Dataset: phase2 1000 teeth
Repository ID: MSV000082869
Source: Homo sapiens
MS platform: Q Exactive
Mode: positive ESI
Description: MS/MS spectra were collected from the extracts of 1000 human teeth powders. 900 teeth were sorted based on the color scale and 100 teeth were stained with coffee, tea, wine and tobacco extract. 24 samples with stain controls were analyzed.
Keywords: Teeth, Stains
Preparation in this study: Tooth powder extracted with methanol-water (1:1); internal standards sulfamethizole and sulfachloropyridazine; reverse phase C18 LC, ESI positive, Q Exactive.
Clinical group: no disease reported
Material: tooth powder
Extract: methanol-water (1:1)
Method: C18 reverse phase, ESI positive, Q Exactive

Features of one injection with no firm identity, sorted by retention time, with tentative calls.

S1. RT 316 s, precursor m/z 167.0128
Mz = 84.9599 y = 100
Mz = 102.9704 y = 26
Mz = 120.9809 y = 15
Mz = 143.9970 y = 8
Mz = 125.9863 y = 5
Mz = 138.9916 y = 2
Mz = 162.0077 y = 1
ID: Reads as inorganic or metal-containing ion.

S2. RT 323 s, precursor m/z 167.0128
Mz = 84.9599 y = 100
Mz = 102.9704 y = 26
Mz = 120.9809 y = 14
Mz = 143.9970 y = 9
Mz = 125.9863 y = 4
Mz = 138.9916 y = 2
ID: Reads as inorganic or metal-containing ion.

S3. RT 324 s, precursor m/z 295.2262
Mz = 277.2162 y = 100 ann = C18H29O2+ loss of H2O
Mz = 151.1117 y = 27 ann = C10H15O+
Mz = 93.0700 y = 25 ann = C7H9+
Mz = 161.1329 y = 24 ann = C12H17+
Mz = 81.0701 y = 23 ann = C6H9+
Mz = 107.0856 y = 23 ann = C8H11+
Mz = 95.0493 y = 22 ann = C6H7O+
Mz = 109.1014 y = 17 ann = C8H13+
Mz = 147.1167 y = 17 ann = C11H15+
Mz = 95.0856 y = 17 ann = C7H11+
Mz = 149.1327 y = 16 ann = C11H17+
Mz = 133.1014 y = 16 ann = C10H13+
Mz = 105.0702 y = 14 ann = C8H9+
Mz = 121.1011 y = 13 ann = C9H13+
Mz = 135.1172 y = 13 ann = C10H15+
Mz = 81.0338 y = 13 ann = C5H5O+
Mz = 165.1273 y = 12 ann = C11H17O+
Mz = 79.0544 y = 12 ann = C6H7+
Mz = 231.2108 y = 11 ann = C17H27+ loss of CH2O2 + H2O
Mz = 83.0858 y = 11 ann = C6H11+
Mz = 249.2222 y = 10 ann = C17H29O+ loss of CH2O2
Mz = 163.1486 y = 10 ann = C12H19+
Mz = 259.2057 y = 9 ann = C18H27O+ loss of 2 H2O
Mz = 91.0543 y = 9 ann = C7H7+
Mz = 241.1953 y = 8 ann = C18H25+ loss of 3 H2O
Mz = 125.0962 y = 8 ann = C8H13O+
Mz = 171.1169 y = 7
Mz = 119.0858 y = 7 ann = C9H11+
Mz = 175.1486 y = 7 ann = C13H19+
Mz = 97.1014 y = 7 ann = C7H13+
Mz = 109.0647 y = 6 ann = C7H9O+
Mz = 135.0806 y = 5 ann = C9H11O+
Mz = 179.1440 y = 5 ann = C12H19O+
Mz = 177.1276 y = 3
Mz = 131.0858 y = 3
Mz = 80.9480 y = 3
ID: A weak lead: FA 18:3;O, C18H30O3, [M+H]+.

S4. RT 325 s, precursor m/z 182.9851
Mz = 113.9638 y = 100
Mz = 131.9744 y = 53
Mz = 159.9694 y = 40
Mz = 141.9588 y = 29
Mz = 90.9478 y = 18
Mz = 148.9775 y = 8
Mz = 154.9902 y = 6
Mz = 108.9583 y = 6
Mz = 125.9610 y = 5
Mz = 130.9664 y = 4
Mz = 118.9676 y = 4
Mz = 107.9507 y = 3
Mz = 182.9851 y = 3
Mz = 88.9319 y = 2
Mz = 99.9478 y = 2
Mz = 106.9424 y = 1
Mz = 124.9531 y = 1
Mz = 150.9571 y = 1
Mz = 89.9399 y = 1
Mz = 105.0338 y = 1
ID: Reads as inorganic or metal-containing ion.

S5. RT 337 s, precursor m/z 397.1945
Mz = 397.1951 y = 100 ann = C23H29N2O2S+ (precursor)
Mz = 190.1228 y = 61 ann = C12H16NO+
Mz = 208.0793 y = 37 ann = C11H14NOS+
Mz = 234.0950 y = 20 ann = C13H16NOS+
Mz = 355.1479 y = 7 ann = C20H23N2O2S+ loss of C3H6
Mz = 148.0758 y = 6 ann = C9H10NO+
Mz = 175.0993 y = 4
Mz = 173.0964 y = 2
Mz = 121.0649 y = 2
Mz = 133.0649 y = 2
Mz = 119.0857 y = 2
Mz = 161.0838 y = 2
Mz = 160.0756 y = 1
Mz = 165.0912 y = 1
Mz = 89.0598 y = 1
Mz = 174.0917 y = 1
Mz = 271.1541 y = 1
Mz = 145.1012 y = 1
Mz = 162.0916 y = 1
Mz = 133.0857 y = 1
Mz = 85.1015 y = 1
ID: Tentative composition C23H29N2O2S+. A better scan would help confirm this.
Candidates for C23H28N2O2S [M+H]+, with the chance of each: Cc1cccc(C)c1NC(=O)CCCSCC(=O)Nc1ccc2c(c1)CCC2: 0.17 | something else: 0.83

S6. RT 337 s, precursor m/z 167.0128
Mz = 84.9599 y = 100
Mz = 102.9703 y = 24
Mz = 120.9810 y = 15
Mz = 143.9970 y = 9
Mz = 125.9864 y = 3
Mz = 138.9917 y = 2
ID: Reads as inorganic or metal-containing ion.

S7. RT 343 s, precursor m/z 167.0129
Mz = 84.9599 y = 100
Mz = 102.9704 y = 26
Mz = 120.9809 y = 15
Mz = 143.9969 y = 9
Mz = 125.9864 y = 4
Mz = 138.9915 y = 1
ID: Reads as inorganic or metal-containing ion.

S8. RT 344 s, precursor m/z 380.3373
Mz = 195.1229 y = 100 ann = C8H19O5+
Mz = 89.0598 y = 73
Mz = 133.0861 y = 45
Mz = 151.0969 y = 10 ann = C6H15O4+
Mz = 177.1124 y = 9
Mz = 107.0704 y = 6 ann = C4H11O3+
Mz = 363.3083 y = 3
Mz = 344.2261 y = 1
ID: [M+NH4]+ of C20H42O5; a weak lead is 3,6,9,12-Tetraoxatetracosan-1-ol, CCCCCCCCCCCCOCCOCCOCCOCCO or something close to it.
Candidates for C20H42O5 [M+NH4]+, with the chance of each: 3,6,9,12-Tetraoxatetracosan-1-ol, CCCCCCCCCCCCOCCOCCOCCOCCO: 0.69 | 2-[2-[2-(2-dodecan-2-yloxyethoxy)ethoxy]ethoxy]ethanol, CCCCCCCCCCC(C)OCCOCCOCCOCCO: 0.09 | 2-[2-[2-(2-dodecan-3-yloxyethoxy)ethoxy]ethoxy]ethanol, CCCCCCCCCC(CC)OCCOCCOCCOCCO: 0.06 | something else: 0.16

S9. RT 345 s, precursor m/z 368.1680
Mz = 368.1681 y = 100 ann = C22H26NO2S+ (precursor)
Mz = 325.1132 y = 22 ann = C19H19NO2S+•
Mz = 218.0639 y = 13 ann = C12H12NOS+
Mz = 353.1444 y = 7 ann = C21H23NO2S+•
Mz = 219.0714 y = 6 ann = C12H13NOS+•
Mz = 335.1873 y = 3 ann = C22H25NO2+•
Mz = 350.3067 y = 3
Mz = 310.0892 y = 2 ann = C18H16NO2S+ loss of C4H10
Mz = 203.0395 y = 2
Mz = 194.0638 y = 2 ann = C10H12NOS+
Mz = 292.1325 y = 1 ann = C19H18NO2+ loss of C3H8S
Mz = 163.1117 y = 1 ann = C11H15O+
Mz = 338.1199 y = 1 ann = C20H20NO2S+ loss of C2H6
Mz = 177.0370 y = 1 ann = C10H9OS+
Mz = 320.1637 y = 1 ann = C21H22NO2+ loss of CH4S
Mz = 190.0683 y = 1 ann = C11H12NS+
Mz = 340.1353 y = 1
Mz = 160.0755 y = 1 ann = C10H10NO+
Mz = 326.1209 y = 1
Mz = 333.2797 y = 1
Mz = 174.0915 y = 1
Mz = 324.1057 y = 1
Mz = 95.0856 y = 1
ID: Likely formula C22H25NO2S ([M+H]+, ion C22H26NO2S+).

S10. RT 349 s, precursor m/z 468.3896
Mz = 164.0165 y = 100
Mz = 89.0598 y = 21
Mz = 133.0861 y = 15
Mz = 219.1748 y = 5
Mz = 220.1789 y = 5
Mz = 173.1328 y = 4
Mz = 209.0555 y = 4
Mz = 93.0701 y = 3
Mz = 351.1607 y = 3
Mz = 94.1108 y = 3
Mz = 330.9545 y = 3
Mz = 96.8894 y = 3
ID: Tentative composition C24H54NO7+. Much of the strong signal is not assigned to this ion.

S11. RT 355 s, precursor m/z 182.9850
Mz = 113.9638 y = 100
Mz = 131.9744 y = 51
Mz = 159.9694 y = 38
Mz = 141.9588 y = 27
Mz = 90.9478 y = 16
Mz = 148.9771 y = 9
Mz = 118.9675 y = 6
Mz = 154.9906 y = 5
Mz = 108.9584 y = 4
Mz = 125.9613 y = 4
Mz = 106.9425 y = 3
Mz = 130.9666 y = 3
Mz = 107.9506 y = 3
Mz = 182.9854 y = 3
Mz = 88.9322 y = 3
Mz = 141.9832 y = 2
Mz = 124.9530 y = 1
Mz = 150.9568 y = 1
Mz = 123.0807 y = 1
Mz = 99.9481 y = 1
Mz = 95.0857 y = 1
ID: Reads as inorganic or metal-containing ion.

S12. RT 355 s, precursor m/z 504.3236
Mz = 375.1722 y = 100 ann = C21H28O4P+
Mz = 319.1093 y = 43 ann = C17H20O4P+
Mz = 431.2346 y = 43 ann = C25H36O4P+ loss of C4H11N
Mz = 487.2974 y = 26 ann = C29H44O4P+ loss of NH3
Mz = 263.0466 y = 21 ann = C13H12O4P+
ID: Tentatively CC(C)(C)c1cc2c(c(C(C)(C)C)c1)OP(=O)(O)Oc1c(cc(C(C)(C)C)cc1C(C)(C)C)C2 (C29H43O4P, [M+NH4]+).
Candidates for C29H43O4P [M+NH4]+, with the chance of each: CC(C)(C)c1cc2c(c(C(C)(C)C)c1)OP(=O)(O)Oc1c(cc(C(C)(C)C)cc1C(C)(C)C)C2: 0.63 | something else: 0.37

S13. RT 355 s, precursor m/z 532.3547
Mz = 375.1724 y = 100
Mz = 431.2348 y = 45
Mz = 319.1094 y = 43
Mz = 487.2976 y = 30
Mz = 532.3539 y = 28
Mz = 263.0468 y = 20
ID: Mass differences fit C2H7N to 487.2976. Candidate ion formulas, none certain: C31H51NO4P+ (score 0.39, explains 100%).

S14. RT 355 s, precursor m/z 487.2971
Mz = 375.1721 y = 100 ann = C21H28O4P+
Mz = 319.1092 y = 53 ann = C17H20O4P+
Mz = 263.0466 y = 43 ann = C13H12O4P+
Mz = 431.2345 y = 19 ann = C25H36O4P+ loss of C4H8
Mz = 487.2960 y = 2 ann = C29H44O4P+ (precursor)
ID: Tentatively CC(C)(C)c1cc2c(c(C(C)(C)C)c1)OP(=O)(O)Oc1c(cc(C(C)(C)C)cc1C(C)(C)C)C2 (C29H43O4P, [M+H]+).
Candidates for C29H43O4P [M+H]+, with the chance of each: CC(C)(C)c1cc2c(c(C(C)(C)C)c1)OP(=O)(O)Oc1c(cc(C(C)(C)C)cc1C(C)(C)C)C2: 0.54 | CC(C)(C)c1ccc2c(C(C)(C)C)c1Cc1c(C(C)(C)C)ccc(c1C(C)(C)C)OP(=O)(O)O2: 0.04 | COP1(=O)Oc2c(cc(C(C)(C)C)cc2C(C)(C)C)-c2cc(C(C)(C)C)cc(C(C)(C)C)c2O1: 0.04 | CC(C)(C)c1cc2c(c(C(C)(C)C)c1)Cc1c(cc(C(C)(C)C)cc1C(C)(C)C)OP(=O)(O)O2: 0.04 | something else: 0.34

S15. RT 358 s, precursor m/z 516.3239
Mz = 375.1723 y = 100 ann = C23H23N2O3+
Mz = 431.2347 y = 42 ann = C27H31N2O3+ loss of C5H11N
Mz = 319.1093 y = 41 ann = C19H15N2O3+
Mz = 487.2976 y = 23 ann = C31H39N2O3+ loss of CH3N
Mz = 263.0467 y = 20
Mz = 366.1525 y = 1
ID: Tentative composition C32H42N3O3+. A better scan would help confirm this.

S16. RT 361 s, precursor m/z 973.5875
Mz = 375.1723 y = 100 ann = C21H28O4P+
Mz = 319.1093 y = 44 ann = C17H20O4P+
Mz = 431.2347 y = 41 ann = C25H36O4P+
Mz = 263.0468 y = 20 ann = C13H12O4P+
Mz = 487.2960 y = 15
ID: Tentative composition C58H87O8P2+.
Candidates for C29H43O4P [2M+H]+, with the chance of each: CC(C)(C)c1cc2c(c(C(C)(C)C)c1)OP(=O)(O)Oc1c(cc(C(C)(C)C)cc1C(C)(C)C)C2: 0.30 | something else: 0.70
